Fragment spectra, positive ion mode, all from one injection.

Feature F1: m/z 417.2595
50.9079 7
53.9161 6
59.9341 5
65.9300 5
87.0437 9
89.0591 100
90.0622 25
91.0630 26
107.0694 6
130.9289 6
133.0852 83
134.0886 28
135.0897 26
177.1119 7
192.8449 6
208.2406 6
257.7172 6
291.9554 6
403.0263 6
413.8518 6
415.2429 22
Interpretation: Likely Nonaethylene glycol, OCCOCCOCCOCCOCCOCCOCCOCCOCCO (C18H38O10, [M+H]+). Likely class: Organooxygen compounds. What was isolated is the M+2 isotope of that ion. Estimated probability 0.82. RT 207 s.

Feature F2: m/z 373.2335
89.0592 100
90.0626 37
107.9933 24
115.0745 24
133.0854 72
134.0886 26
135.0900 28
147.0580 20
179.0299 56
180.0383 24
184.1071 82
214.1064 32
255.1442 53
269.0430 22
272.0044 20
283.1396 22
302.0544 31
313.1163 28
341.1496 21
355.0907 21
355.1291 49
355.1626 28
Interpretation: Best ion formula, uncertain: C18H33N2O6+. A better scan would help confirm this. RT 195 s.

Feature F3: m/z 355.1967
59.0488 6 C3H7O+
89.0593 24 C4H9O2+
117.0542 100 C5H9O3+
118.0575 5
133.0855 18 C6H13O3+
161.0804 5 C7H13O4+
Interpretation: [M+H]+ of C15H30O9; best candidate, uncertain: COC(=O)COCCOCCOCCOCCOCCOCCO. Likely class: Carboxylic acids and derivatives. Estimated probability 0.62. RT 220 s.
Possible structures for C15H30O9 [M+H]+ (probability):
- COC(=O)COCCOCCOCCOCCOCCOCCO, p=62%
- something else, p=38%

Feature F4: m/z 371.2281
87.0436 4
89.0592 100 C4H9O2+
90.0624 5
107.0697 7 C4H11O3+
133.0854 84 C6H13O3+
134.0887 7
177.1116 15 C8H17O4+
Interpretation: [M+H]+ of C16H34O9; best candidate, uncertain: Octaethylene glycol, OCCOCCOCCOCCOCCOCCOCCOCCO. Likely class: Organooxygen compounds. Estimated probability 0.57. RT 192 s.
Possible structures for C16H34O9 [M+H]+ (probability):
- Octaethylene glycol, OCCOCCOCCOCCOCCOCCOCCOCCO, p=57%
- something else, p=43%

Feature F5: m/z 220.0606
192.0650 46 C10H10NO3+ (CO lost)
220.0598 100 C11H10NO4+ (precursor)
Interpretation: [M+H]+ of C11H9NO4; best candidate, uncertain: 4-hydroxy-8-methoxyquinoline-2-carboxylic acid, COc1cccc2c(O)cc(C(=O)O)nc12. Likely class: Quinolines and derivatives. Estimated probability 0.55. RT 191 s.
Possible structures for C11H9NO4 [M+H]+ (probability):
- 4-hydroxy-8-methoxyquinoline-2-carboxylic acid, COc1cccc2c(O)cc(C(=O)O)nc12, p=55%
- something else, p=45%

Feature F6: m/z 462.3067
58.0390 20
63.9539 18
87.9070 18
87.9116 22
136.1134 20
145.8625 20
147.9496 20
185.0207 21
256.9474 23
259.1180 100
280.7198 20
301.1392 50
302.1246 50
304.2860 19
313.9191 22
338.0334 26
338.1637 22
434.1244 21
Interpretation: Best ion formula, uncertain: C23H44NO8+. A better scan would help confirm this. RT 204 s.

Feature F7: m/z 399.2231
59.0488 6 C3H7O+
89.0592 25 C4H9O2+
117.0541 100 C5H9O3+
133.0854 19 C6H13O3+
161.0803 6 C7H13O4+
399.2237 8 C17H35O10+ (precursor)
Interpretation: [M+H]+ of C17H34O10; best candidate, uncertain: COC(=O)COCCOCCOCCOCCOCCOCCOCCO. Likely class: Carboxylic acids and derivatives. Estimated probability 0.60. RT 235 s.
Possible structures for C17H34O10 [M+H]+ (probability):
- COC(=O)COCCOCCOCCOCCOCCOCCOCCO, p=60%
- O=C(O)CCOCCOCCOCCOCCOCCOCCOCCO, p=5%
- something else, p=35%

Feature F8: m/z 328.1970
85.0278 9 C4H5O2+
89.0591 19 C4H9O2+ from *CCOCCO
117.0540 100 C5H9O3+
133.0853 19 C6H13O3+ from *CCOCCOCCO
135.0432 6 C8H7O2+
161.0802 9 C7H13O4+
177.1114 7 C8H17O4+ from *CCOCCOCCOCCO
209.0802 4
269.1007 4
311.1686 7 C13H27O8+ (NH3 lost)
Interpretation: Likely COC(=O)COCCOCCOCCOCCOCCO (C13H26O8, [M+NH4]+). Likely class: Carboxylic acids and derivatives. Estimated probability 0.72. RT 203 s.
Possible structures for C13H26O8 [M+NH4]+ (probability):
- COC(=O)COCCOCCOCCOCCOCCO, p=72%
- something else, p=28%

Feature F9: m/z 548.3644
61.9309 5
68.8824 5
84.9864 5
89.0592 79 C4H9O2+
93.9796 5
94.0716 5
107.0696 6 C4H11O3+
133.0853 100 C6H13O3+
174.1215 5
177.1105 21 C8H17O4+
192.8809 5
336.1476 5
404.1920 6
537.0355 5
Interpretation: Ion C24H54NO12+, likely [M+NH4]+ of C24H50O12; structure open. Likely class: Organooxygen compounds. A better scan would help confirm this. Estimated probability 0.88. RT 230 s.
Possible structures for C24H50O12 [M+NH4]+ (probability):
- CCOCCOCCOCCOCCOCCOCCOCCOCCOCCOCCOCCO (in silico), p=7%
- OCCOCCOCCOCCOCCCCOCCOCCOCCOCCOCCOCCO (in silico), p=3%
- something else, p=90%

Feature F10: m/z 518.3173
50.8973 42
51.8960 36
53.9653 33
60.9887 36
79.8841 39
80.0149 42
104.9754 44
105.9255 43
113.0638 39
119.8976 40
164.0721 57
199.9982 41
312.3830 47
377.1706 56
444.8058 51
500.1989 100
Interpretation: Composition C22H48NO12+; not identified further. A better scan would help confirm this. RT 223 s.

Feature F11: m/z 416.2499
89.0592 23 C4H9O2+ from *CCOCCO
117.0541 100 C5H9O3+
133.0854 29 C6H13O3+ from *CCOCCOCCO
161.0802 13 C7H13O4+
177.1115 7 C8H17O4+ from *CCOCCOCCOCCO
Interpretation: Likely COC(=O)COCCOCCOCCOCCOCCOCCOCCO (C17H34O10, [M+NH4]+). Likely class: Carboxylic acids and derivatives. Estimated probability 0.70. RT 235 s.
Possible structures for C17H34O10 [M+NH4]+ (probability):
- COC(=O)COCCOCCOCCOCCOCCOCCOCCO, p=70%
- O=C(O)CCOCCOCCOCCOCCOCCOCCOCCO, p=4%
- something else, p=26%

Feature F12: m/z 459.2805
53.9110 4
65.9934 4
72.9968 3
89.0592 100 C4H9O2+ from *CCOCCO
107.0696 7 C4H11O3+ from *OCCOCCO
117.9132 4
118.9900 4
132.1030 4
133.0853 77 C6H13O3+ from *CCOCCOCCO
134.0986 3
157.0831 4
177.1121 17 C8H17O4+ from *CCOCCOCCOCCO
187.1015 4
334.0921 4
341.3004 4
371.2126 7
456.0883 4
Interpretation: Likely decaethylene glycol, OCCOCCOCCOCCOCCOCCOCCOCCOCCOCCO (C20H42O11, [M+H]+). A better scan would help confirm this. Estimated probability 0.72. RT 198 s.
Possible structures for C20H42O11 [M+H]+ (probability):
- decaethylene glycol, OCCOCCOCCOCCOCCOCCOCCOCCOCCOCCO, p=72%
- something else, p=28%

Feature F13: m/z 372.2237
52.9851 5
89.0592 12 C4H9O2+ from *CCOCCO
99.0436 10 C5H7O2+
101.0589 10 C5H9O2+
109.1342 5
115.0751 10 C6H11O2+
117.0539 36 C5H9O3+
130.0857 5
133.0856 12 C6H13O3+ from *CCOCCOCCO
137.0592 9 C8H9O2+
164.0613 11 C13H8+•
202.1535 5
209.1659 6
227.1752 5
241.0497 6
309.9135 6
350.0886 7
354.1327 15
372.2210 100 C15H34NO9+ (precursor)
Interpretation: Likely O=C(O)CCOCCOCCOCCOCCOCCOCCO (C15H30O9, [M+NH4]+). Estimated probability 0.70. RT 222 s.
Possible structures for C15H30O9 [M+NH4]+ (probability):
- O=C(O)CCOCCOCCOCCOCCOCCOCCO, p=70%
- something else, p=30%

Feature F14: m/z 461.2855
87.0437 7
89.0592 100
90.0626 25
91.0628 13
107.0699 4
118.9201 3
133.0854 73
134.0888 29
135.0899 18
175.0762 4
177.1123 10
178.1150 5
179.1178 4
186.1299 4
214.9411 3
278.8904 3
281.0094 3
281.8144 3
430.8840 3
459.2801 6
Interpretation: Low-mass fragments fit 133.0854 C6H13O3+, 89.0592 C4H9O2+, 87.0437 C4H7O2+. No formula scored well. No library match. RT 219 s.

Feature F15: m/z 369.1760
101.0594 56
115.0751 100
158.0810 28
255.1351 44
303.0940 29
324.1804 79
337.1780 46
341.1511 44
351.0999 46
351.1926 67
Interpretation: Composition C15H29O10+; not identified further. A better scan would help confirm this. RT 225 s.

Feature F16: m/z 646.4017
89.0592 12 C4H9O2+
133.0854 17 C6H13O3+
154.1219 10 C9H16NO+
172.1325 10 C9H18NO2+
177.1114 5 C8H17O4+
186.1482 41 C10H20NO2+
200.1274 12 C10H18NO3+
214.1795 5 C12H24NO2+
232.1536 100 C11H22NO4+
232.1863 13
Interpretation: Best ion formula, uncertain: C29H60NO14+. Estimated probability 0.51. RT 209 s.

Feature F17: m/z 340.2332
87.0436 100 C4H7O2+
88.0469 4
89.0592 7 C4H9O2+
103.0749 5 C5H11O2+
131.0698 16 C6H11O3+
133.0853 4 C6H13O3+
157.0854 7 C8H13O3+
175.0960 54 C8H15O4+
176.0994 4
263.1482 8 C12H23O6+ (C3H11NO lost)
308.2060 28 C14H30NO6+ (CH4O lost)
309.2093 4
340.2311 87 C15H34NO7+ (precursor)
Interpretation: Best ion formula, uncertain: C15H34NO7+. A better scan would help confirm this. Estimated probability 0.75. RT 216 s.

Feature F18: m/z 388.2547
87.0434 3
89.0591 80 C4H9O2+ from *CCOCCO
107.0696 7 C4H11O3+ from *OCCOCCO
133.0853 100 C6H13O3+ from *CCOCCOCCO
177.1116 21 C8H17O4+ from *CCOCCOCCOCCO
327.1988 4
371.2231 14
Interpretation: Likely Octaethylene glycol, OCCOCCOCCOCCOCCOCCOCCOCCO (C16H34O9, [M+NH4]+). Likely class: Organooxygen compounds. Estimated probability 0.89. RT 194 s.
Possible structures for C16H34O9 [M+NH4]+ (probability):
- Octaethylene glycol, OCCOCCOCCOCCOCCOCCOCCOCCO, p=89%
- something else, p=11%

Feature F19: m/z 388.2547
87.0436 100 C4H7O2+
89.0592 9 C4H9O2+
95.0487 3
113.0592 10 C6H9O2+
117.0906 4
131.0698 44 C6H11O3+
133.0854 7 C6H13O3+
157.0853 3
175.0960 10 C8H15O4+
201.1117 3
219.1220 12
Interpretation: [M+NH4]+ of C16H34O9; a weak lead is Octaethylene glycol, OCCOCCOCCOCCOCCOCCOCCOCCO or something close to it. Likely class: Organooxygen compounds. Estimated probability 0.66. RT 233 s.
Possible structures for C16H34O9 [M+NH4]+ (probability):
- Octaethylene glycol, OCCOCCOCCOCCOCCOCCOCCOCCO, p=33%
- something else, p=67%

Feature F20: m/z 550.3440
87.0435 5 C4H7O2+
89.0592 59 C4H9O2+
101.0592 9 C5H9O2+
107.0698 5 C4H11O3+
133.0854 100 C6H13O3+
145.0853 16 C7H13O3+
151.0958 3
177.1115 21 C8H17O4+
189.1114 6 C9H17O4+
195.1223 5 C8H19O5+
Interpretation: [M+NH4]+ of C23H48O13; a weak lead is OCCOCCOCCOCC(COCCOCCO)(COCCOCCO)COCCOCCO or something close to it. Estimated probability 0.52. RT 215 s.

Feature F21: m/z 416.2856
51.0734 3
72.1053 4
84.9707 4
86.1022 4
89.0592 85 C4H9O2+
90.0626 24
133.0854 100 C6H13O3+
133.9248 4
134.0887 47
152.1426 6 C10H18N+
162.2101 4
177.1118 20 C8H17O4+
178.1150 14
195.0758 4
211.9819 4
296.2707 4
328.2040 8
372.2283 27
399.1549 9
Interpretation: Ion C18H42NO9+, likely [M+NH4]+ of C18H38O9; structure open. Likely class: Organooxygen compounds. Estimated probability 0.78. RT 194 s.
Possible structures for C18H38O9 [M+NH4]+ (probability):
- 3,6,9,12,15,18,21,24-octaoxahexacosan-1-ol, CCOCCOCCOCCOCCOCCOCCOCCOCCO, p=48%
- OCCOCCOCCOCCCCOCCOCCOCCOCCO, p=6%
- something else, p=46%

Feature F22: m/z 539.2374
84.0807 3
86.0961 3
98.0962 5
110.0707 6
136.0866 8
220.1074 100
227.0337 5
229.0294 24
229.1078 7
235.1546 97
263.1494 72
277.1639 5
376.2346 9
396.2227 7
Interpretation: Low-mass fragments fit 136.0866 C7H10N3+, 110.0707 C5H8N3+. No formula scored well. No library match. RT 201 s.

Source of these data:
Source given for the study: environmental samples
MS platform: LTQ Orbitrap Elite
Sample: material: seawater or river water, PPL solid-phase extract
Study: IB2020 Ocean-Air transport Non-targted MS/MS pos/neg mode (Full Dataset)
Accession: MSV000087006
